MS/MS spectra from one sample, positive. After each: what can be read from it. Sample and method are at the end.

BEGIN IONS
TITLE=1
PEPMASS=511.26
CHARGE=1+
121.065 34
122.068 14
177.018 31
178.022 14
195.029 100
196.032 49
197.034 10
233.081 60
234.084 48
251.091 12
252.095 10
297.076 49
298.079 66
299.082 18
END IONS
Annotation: Tentative composition C30H37O7+. What was isolated is the M+2 isotope of that ion. (p = 0.74). Elutes at 345 s.

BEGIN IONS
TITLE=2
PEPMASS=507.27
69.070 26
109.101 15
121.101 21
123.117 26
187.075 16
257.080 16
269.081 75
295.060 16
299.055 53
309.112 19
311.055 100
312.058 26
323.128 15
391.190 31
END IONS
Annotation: Fragments with one fitting formula: 123.117 C9H15+, 109.101 C8H13+, 69.070 C5H9+. Elutes at 346 s.

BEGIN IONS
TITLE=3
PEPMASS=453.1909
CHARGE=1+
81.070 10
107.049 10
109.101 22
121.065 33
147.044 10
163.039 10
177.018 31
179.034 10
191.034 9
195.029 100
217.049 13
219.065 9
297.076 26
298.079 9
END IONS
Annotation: Fragments with one fitting formula: 121.065 C8H9O+, 109.101 C8H13+, 107.049 C7H7O+, 81.070 C6H9+. Elutes at 346 s.

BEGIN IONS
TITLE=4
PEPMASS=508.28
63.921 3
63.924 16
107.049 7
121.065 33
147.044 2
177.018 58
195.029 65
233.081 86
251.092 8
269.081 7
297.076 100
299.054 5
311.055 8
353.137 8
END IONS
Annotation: Fragments with one fitting formula: 121.065 C8H9O+, 107.049 C7H7O+. Elutes at 347 s.

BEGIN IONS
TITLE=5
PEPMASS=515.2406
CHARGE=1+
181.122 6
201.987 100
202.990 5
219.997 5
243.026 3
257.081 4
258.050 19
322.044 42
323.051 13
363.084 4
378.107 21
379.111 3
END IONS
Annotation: Unknown. Elutes at 347 s.

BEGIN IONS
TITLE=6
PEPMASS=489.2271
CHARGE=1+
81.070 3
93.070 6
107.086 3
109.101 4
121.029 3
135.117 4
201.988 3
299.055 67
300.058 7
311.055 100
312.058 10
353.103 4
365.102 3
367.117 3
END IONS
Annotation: Fragments with one fitting formula: 93.070 C7H9+. Elutes at 348 s.

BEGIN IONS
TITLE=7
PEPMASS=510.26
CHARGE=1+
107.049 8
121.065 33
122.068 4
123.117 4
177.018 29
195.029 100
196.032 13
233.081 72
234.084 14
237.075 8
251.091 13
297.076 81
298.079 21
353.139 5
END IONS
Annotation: Fragments with one fitting formula: 121.065 C8H9O+, 107.049 C7H7O+. Elutes at 348 s.

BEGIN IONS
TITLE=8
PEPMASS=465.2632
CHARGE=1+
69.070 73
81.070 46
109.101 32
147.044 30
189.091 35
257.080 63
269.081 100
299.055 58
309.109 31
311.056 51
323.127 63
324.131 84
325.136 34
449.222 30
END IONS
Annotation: Fragments with one fitting formula: 109.101 C8H13+, 81.070 C6H9+, 69.070 C5H9+. Elutes at 349 s.

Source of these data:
Organism: Euphorbiaceae
MS platform: Q-Exactive Plus
Study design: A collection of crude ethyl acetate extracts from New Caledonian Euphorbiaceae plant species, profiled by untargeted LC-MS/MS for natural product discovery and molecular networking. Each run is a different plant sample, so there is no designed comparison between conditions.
Preparation in this study: Crude EtOAc extracts of plant material; Q-Exactive Plus, data-dependent MS2, positive ionisation mode.
Extract: ethyl acetate
Method: Q-Exactive Plus, ddMS2, positive mode
Material: plant crude extract
Setting: New Caledonia
Project: New Caledonian Euphorbiaceae part1
Repository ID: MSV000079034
